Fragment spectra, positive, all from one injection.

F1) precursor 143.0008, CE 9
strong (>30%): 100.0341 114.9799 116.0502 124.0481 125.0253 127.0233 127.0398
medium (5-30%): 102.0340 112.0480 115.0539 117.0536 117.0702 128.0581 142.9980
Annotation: Not annotated. tR 17 s.

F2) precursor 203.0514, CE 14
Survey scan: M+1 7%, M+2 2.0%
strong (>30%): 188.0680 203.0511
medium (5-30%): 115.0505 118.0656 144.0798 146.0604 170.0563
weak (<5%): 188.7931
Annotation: Probably not a sample metabolite as such: calcium adduct ion, CaC6H15N2OS+. Confidence 0.57. tR 78 s.

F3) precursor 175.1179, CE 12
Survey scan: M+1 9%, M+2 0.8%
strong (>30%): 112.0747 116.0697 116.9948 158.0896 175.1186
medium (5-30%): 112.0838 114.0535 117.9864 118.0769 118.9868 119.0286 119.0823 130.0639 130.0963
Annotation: Mass differences fit CH3NO to 130.0963. Main product ions: 130.0963 C5H12N3O+, 116.0697 C5H10NO2+, 114.0535 C5H8NO2+. Tentatively Arginine, NC(N)=NCCCC(N)C(=O)O (C6H14N4O2, [M+H]+). tR 91 s.

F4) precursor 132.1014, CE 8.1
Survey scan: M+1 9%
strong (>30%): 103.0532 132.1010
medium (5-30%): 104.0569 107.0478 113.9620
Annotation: The ion is C6H14NO2+. tR 94 s.

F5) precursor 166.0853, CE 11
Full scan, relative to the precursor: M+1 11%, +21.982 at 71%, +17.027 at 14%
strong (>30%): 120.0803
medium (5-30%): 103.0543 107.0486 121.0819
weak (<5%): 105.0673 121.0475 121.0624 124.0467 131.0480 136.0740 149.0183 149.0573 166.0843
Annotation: Mass differences fit CH2O2 to 120.0803. The ion is C9H12NO2+. Likely class: Carboxylic acids and derivatives. This scan alone may not settle the call. Confidence 0.98. tR 107 s.

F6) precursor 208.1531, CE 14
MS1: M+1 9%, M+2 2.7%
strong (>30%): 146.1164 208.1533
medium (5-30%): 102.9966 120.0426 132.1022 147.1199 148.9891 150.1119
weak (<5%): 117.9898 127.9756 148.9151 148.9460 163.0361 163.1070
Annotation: Peaks explained: 150.1119 C6H16NO3+, 146.1164 C7H16NO2+. Best ion formula, uncertain: C9H22NO4+. Confidence 0.66. tR 112 s.

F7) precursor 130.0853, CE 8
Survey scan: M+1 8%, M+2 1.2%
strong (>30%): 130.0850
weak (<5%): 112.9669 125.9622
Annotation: The ion is C6H12NO2+. This scan alone may not settle the call. tR 115 s.

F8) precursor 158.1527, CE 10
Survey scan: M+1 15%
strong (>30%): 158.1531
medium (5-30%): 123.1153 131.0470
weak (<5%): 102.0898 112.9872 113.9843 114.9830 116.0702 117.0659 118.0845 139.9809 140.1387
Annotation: Mass differences fit H2O + NH3 to 123.1153, C4H8 to 102.0898. Best ion formula, uncertain: C9H20NO+. This scan alone may not settle the call. tR 119 s.

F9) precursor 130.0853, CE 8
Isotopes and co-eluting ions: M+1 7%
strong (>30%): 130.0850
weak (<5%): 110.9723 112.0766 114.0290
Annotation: The ion is C6H12NO2+. This scan alone may not settle the call. tR 125 s.

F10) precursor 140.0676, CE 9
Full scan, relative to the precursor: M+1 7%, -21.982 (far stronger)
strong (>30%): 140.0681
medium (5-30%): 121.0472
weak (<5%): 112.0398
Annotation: The ion is C5H11NNaO2+. Possibly formed in the source. tR 125 s.

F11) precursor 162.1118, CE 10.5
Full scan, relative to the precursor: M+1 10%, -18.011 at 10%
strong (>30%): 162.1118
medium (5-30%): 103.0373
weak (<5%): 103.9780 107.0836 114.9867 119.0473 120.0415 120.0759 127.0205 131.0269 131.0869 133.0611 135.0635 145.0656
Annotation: The ion is C7H16NO3+. This scan alone may not settle the call. tR 128 s.

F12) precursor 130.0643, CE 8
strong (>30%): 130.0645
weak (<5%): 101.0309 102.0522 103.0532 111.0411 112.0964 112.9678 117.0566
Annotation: Mass differences fit HCN to 103.0532. Tentatively Isoquinoline, c1ccc2cnccc2c1 (C9H7N, [M+H]+). The spectrum may be mixed. tR 140 s.

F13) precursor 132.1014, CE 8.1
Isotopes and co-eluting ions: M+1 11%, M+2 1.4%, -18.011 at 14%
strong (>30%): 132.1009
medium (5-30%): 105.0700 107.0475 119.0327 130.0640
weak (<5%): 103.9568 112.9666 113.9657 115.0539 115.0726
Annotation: Best ion formula, uncertain: C6H14NO2+. tR 158 s.

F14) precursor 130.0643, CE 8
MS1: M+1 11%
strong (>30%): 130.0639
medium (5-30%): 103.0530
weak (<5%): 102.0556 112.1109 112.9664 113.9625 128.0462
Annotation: Mass differences fit HCN to 103.0530. The ion is C9H8N+. tR 161 s.

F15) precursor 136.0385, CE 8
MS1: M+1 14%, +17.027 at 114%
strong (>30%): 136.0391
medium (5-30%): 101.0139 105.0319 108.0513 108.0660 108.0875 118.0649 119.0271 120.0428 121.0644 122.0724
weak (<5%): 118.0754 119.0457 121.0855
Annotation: The ion is C7H6NO2+. This scan alone may not settle the call. tR 162 s.

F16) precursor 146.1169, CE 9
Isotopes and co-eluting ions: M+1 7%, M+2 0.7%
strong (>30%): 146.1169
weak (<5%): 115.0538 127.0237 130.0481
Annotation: The ion is C7H16NO2+. tR 164 s.

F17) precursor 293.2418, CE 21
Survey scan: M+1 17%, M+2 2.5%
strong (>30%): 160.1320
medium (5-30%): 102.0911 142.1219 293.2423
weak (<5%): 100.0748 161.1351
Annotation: Tentatively Edetol, CC(O)CN(CCN(CC(C)O)CC(C)O)CC(C)O (C14H32N2O4, [M+H]+). Likely class: Organonitrogen compounds. Confidence 0.53. tR 165 s.
Structure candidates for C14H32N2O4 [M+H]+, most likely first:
- Edetol, CC(O)CN(CCN(CC(C)O)CC(C)O)CC(C)O, p=53%
- something else, p=47%

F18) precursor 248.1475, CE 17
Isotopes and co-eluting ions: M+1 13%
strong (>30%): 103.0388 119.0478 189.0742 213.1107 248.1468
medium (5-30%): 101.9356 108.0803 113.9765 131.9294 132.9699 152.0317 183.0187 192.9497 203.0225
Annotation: Mass differences fit H2O + NH3 to 213.1107, C3H9N to 189.0742. By mass alone: 108.0803 C7H10N+, 103.0388 C4H7O3+. tR 165 s.

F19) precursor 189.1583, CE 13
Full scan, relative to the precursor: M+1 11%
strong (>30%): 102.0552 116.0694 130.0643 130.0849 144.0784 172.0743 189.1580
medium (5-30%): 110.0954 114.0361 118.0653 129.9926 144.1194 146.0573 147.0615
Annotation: Mass differences fit C3H9N to 130.0849. Best ion formula, uncertain: C9H21N2O2+. This scan alone may not settle the call. Some main peaks are unassigned, so the spectrum may be mixed. tR 166 s.

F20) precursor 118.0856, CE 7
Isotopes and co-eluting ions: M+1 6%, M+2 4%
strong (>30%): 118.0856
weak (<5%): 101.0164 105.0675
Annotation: The ion is C5H12NO2+. This scan alone may not settle the call. tR 175 s.

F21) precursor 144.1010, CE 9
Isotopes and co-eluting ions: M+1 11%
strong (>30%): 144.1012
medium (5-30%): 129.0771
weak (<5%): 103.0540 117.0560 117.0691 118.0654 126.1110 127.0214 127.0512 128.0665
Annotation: The ion is C7H14NO2+. tR 177 s.

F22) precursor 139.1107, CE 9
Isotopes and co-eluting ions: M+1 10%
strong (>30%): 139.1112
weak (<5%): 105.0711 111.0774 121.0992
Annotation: Mass differences fit H2O to 121.0992. The ion is C9H15O+. This scan alone may not settle the call. tR 182 s.

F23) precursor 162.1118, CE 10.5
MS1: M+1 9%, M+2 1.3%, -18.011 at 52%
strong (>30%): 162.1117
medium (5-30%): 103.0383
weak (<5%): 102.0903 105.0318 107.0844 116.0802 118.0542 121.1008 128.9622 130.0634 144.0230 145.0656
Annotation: Mass differences fit C3H9N to 103.0383, C2H4O2 to 102.0903. Fragment formulas: 103.0383 C4H7O3+, 102.0903 C5H12NO+. The ion is C7H16NO3+. tR 182 s.

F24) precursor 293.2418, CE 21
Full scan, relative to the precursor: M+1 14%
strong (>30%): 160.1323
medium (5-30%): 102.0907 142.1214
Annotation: Fragment formulas: 160.1323 C8H18NO2+, 142.1214 C8H16NO+, 102.0907 C5H12NO+. Tentatively Edetol, CC(O)CN(CCN(CC(C)O)CC(C)O)CC(C)O (C14H32N2O4, [M+H]+). Likely class: Organonitrogen compounds. Confidence 0.53. tR 185 s.
Structure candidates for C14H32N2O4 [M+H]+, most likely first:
- Edetol, CC(O)CN(CCN(CC(C)O)CC(C)O)CC(C)O, p=53%
- something else, p=47%

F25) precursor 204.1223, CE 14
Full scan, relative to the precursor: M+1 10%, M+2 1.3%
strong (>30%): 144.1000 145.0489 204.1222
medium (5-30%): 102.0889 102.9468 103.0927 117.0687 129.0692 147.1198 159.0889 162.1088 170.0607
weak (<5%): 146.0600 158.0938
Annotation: Mass differences fit C3H9N to 145.0489. The ion is C9H18NO4+. This scan alone may not settle the call. tR 190 s.

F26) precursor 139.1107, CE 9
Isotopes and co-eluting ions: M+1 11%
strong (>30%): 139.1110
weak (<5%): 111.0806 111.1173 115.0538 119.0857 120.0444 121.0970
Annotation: Mass differences fit C2H4 to 111.0806. The ion is C9H15O+. This scan alone may not settle the call. tR 192 s.

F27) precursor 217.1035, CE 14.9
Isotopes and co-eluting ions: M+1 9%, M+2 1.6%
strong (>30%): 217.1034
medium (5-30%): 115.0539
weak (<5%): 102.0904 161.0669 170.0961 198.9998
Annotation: By mass alone: 115.0539 C9H7+. tR 193 s.

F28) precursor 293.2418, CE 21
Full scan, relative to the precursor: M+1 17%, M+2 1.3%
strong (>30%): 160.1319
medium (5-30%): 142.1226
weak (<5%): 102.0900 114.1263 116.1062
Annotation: Fragments: 160.1319 C8H18NO2+, 142.1226 C8H16NO+, 102.0900 C5H12NO+. Tentatively Edetol, CC(O)CN(CCN(CC(C)O)CC(C)O)CC(C)O (C14H32N2O4, [M+H]+). Likely class: Organonitrogen compounds. Confidence 0.53. tR 195 s.
Structure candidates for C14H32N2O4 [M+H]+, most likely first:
- Edetol, CC(O)CN(CCN(CC(C)O)CC(C)O)CC(C)O, p=53%
- something else, p=47%

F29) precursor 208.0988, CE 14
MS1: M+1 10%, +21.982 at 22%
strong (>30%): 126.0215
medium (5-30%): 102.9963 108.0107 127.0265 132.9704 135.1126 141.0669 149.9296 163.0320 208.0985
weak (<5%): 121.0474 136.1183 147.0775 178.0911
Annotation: Assigned ions: 126.0215 C2H8NO3S+, 108.0107 C2H6NO2S+. Tentatively CHES, O=S(=O)(O)CCNC1CCCCC1 (C8H17NO3S, [M+H]+). Likely class: Organic sulfonic acids and derivatives. Confidence 0.56. tR 197 s.
Structure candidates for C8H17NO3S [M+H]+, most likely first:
- CHES, O=S(=O)(O)CCNC1CCCCC1, p=56%
- something else, p=44%

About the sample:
Sample origin: Homo sapiens
Acquired on: Agilent 6550 QTOF
Material: follicular fluid
Method: RPLC positive mode
Run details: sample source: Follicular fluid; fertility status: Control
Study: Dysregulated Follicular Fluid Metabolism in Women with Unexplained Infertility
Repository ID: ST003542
